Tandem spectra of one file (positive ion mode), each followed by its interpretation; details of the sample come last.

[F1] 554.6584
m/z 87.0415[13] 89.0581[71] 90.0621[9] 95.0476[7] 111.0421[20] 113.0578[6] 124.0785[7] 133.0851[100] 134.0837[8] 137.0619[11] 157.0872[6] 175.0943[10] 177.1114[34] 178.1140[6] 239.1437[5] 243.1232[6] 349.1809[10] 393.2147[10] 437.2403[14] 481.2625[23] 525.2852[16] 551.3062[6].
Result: By mass alone: 89.0581 C4H9O2+. No confident formula. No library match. RT 250 s.

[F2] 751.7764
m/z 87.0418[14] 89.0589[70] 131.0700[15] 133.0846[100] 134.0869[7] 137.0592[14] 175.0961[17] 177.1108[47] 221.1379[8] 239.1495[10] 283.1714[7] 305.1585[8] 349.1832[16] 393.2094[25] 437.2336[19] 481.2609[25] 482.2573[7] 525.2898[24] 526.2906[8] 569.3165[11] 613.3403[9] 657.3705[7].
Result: By mass alone: 131.0700 C6H11O3+, 89.0589 C4H9O2+. No confident formula. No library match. RT 254 s.

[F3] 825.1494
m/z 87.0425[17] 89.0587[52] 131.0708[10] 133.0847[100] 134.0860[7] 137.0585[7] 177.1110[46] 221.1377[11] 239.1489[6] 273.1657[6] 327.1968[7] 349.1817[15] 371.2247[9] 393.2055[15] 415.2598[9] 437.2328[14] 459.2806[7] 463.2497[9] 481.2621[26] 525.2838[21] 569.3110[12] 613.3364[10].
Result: By mass alone: 89.0587 C4H9O2+, 87.0425 C4H7O2+. No confident formula. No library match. RT 259 s.

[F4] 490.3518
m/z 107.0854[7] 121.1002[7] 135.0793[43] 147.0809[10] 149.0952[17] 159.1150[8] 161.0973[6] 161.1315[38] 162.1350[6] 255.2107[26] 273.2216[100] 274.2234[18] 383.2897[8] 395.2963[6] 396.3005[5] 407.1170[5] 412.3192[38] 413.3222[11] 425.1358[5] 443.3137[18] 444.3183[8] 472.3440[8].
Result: Likely formula C29H47NO5 ([M+H]+, ion C29H48NO5+). RT 270 s.

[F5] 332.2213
m/z 79.0529[6][C6H7+] 117.0699[8][C9H9+] 119.0829[15] 135.0432[100][C8H7O2+] 136.0469[11] 145.0629[4][C10H9O+] 163.0731[4].
Result: Best ion formula, uncertain: C20H30NO3+. Estimated probability 0.73. RT 388 s.

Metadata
Sample origin: Homo sapiens
MS platform: maXis
Preparation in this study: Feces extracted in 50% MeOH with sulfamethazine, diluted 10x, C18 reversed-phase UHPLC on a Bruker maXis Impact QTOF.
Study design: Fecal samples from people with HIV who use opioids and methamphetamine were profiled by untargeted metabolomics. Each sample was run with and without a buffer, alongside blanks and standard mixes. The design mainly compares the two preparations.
Run details: clinical group: HIV infection with opioid and methamphetamine addiction; method: C18 RP-UHPLC, Bruker maXis Impact; material: feces; extract: 50% methanol; treatment: no buffer
Title: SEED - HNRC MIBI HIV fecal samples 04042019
